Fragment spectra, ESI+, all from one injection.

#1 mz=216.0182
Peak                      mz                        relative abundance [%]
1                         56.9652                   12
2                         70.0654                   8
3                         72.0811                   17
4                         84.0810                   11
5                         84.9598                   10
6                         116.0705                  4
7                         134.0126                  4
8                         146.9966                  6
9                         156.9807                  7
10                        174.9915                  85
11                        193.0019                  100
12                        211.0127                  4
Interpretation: Likely metal adduct ion. Estimated probability 0.66. Observed at 0.3 min.

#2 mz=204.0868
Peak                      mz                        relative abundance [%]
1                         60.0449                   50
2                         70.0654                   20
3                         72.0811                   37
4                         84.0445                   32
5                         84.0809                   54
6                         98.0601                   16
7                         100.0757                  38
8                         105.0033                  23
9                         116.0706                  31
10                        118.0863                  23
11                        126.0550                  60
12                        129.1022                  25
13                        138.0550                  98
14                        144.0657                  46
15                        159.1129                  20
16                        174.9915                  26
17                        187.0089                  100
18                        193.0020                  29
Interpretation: Ion formula C8H14NO5+; adduct and structure open. Estimated probability 0.99. Observed at 0.3 min.
Candidates, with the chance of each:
- N-acetylglucosamine, CC(=O)NC1C(O)OC(CO)C(O)C1O as [M+H-H2O]+: 26%
- N-Acetyl-D-Mannosamine, CC(=O)NC(C=O)C(O)C(O)C(O)CO as [M+H-H2O]+: 7%
- 2-Acetamidoglucal, CC(=O)NC1=COC(CO)C(O)C1O as [M+H]+: 3%
- other: 64%
Peak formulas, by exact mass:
- 144.0657 C6H10NO3+ (loss of C2H4O2)
- 138.0550 C7H8NO2+ (loss of CH6O3)
- 126.0550 C6H8NO2+ (loss of C2H6O3)
- 118.0863 C5H12NO2+ (loss of C3H2O3)
- 116.0706 C5H10NO2+ (loss of C3H4O3)
- 100.0757 C5H10NO+
- 98.0601 C5H8NO+
- 84.0809 C5H10N+
- 84.0445 C4H6NO+
- 72.0811 C4H10N+
- 70.0654 C4H8N+
- 60.0449 C2H6NO+

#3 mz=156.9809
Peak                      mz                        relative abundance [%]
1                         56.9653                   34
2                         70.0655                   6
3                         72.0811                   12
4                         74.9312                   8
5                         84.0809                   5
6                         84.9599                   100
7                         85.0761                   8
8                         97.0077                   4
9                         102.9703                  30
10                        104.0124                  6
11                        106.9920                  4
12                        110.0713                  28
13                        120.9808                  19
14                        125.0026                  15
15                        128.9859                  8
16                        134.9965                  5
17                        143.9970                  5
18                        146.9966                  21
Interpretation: No formula scored well. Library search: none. Observed at 0.3 min.

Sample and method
Species: Rattus norvegicus
MS platform: maXis
Preparation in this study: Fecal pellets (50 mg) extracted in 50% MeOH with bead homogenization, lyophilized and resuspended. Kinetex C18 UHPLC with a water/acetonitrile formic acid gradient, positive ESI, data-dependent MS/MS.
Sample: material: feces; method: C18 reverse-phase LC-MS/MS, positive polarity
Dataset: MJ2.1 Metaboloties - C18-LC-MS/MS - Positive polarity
